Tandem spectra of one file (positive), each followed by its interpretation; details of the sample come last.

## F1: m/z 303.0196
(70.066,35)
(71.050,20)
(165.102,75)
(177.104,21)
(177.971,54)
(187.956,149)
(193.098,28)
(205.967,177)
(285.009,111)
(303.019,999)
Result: Mass differences fit H2O to 285.009. Low-mass fragments fit 70.066 C4H8N+. No confident formula. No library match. Elutes at 0.7 min.

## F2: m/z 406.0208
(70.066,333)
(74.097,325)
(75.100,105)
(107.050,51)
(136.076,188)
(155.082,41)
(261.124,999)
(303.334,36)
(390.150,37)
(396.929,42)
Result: Low-mass fragments fit 136.076 C8H10NO+, 107.050 C7H7O+. No confident formula. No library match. Elutes at 1.0 min.

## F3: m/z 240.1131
(86.097,36)
(99.056,25) = C4H7N2O+
(123.055,33) = C6H7N2O+
(167.118,71)
(181.076,184) = C12H9N2+ (loss of C2H5NO)
(195.092,37) = C13H11N2+ (loss of CH3NO)
(195.113,24)
(222.102,20)
(223.087,140) = C14H11N2O+ (loss of NH3)
(240.113,999) = C14H14N3O+ precursor
Result: Ion C14H14N3O+, likely [M+H]+ of C14H13N3O; structure open. Elutes at 1.5 min.

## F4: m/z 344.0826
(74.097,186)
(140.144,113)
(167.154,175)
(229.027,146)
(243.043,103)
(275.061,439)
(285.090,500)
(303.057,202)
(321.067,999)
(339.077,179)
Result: Low-mass fragments fit 140.144 C9H18N+. No confident formula. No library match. Elutes at 2.0 min.

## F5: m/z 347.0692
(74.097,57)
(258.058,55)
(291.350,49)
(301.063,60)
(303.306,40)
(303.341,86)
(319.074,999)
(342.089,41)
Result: Mass differences fit CO to 319.074. Low-mass fragments fit 74.097 C4H12N+. No confident formula. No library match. Elutes at 2.3 min.

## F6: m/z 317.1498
(74.097,75) = C4H12N+
(93.086,50)
(131.049,57) = C9H7O+
(146.061,55) = C9H8NO+
(173.096,105) = C12H13O+
(174.092,105) = C11H12NO+
(202.087,999) = C12H12NO2+
(224.092,67) = C11H14NO4+ (loss of C6H7N)
(273.007,162)
(273.281,49)
Result: Ion C17H21N2O4+, likely [M+H]+ of C17H20N2O4; structure open. Elutes at 3.3 min.

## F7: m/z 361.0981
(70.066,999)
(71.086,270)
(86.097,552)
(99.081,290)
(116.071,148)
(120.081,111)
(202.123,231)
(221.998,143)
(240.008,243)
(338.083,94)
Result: Low-mass fragments fit 120.081 C8H10N+, 116.071 C5H10NO2+, 99.081 C6H11O+, 86.097 C5H12N+, 71.086 C5H11+. No confident formula. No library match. Elutes at 3.4 min.

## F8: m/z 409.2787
(59.050,100) = C3H7O+
(74.097,89)
(101.060,999) = C5H9O2+
(187.785,44)
(198.770,41)
(221.804,114)
(229.122,41)
Result: Best ion formula, uncertain: C20H41O8+. Elutes at 3.6 min.

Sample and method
Sample origin: Bacillus subtilis
This injection: treatment: sulfamethoxazole
Dataset: ChemProp2-Xenobiotic Metabolism
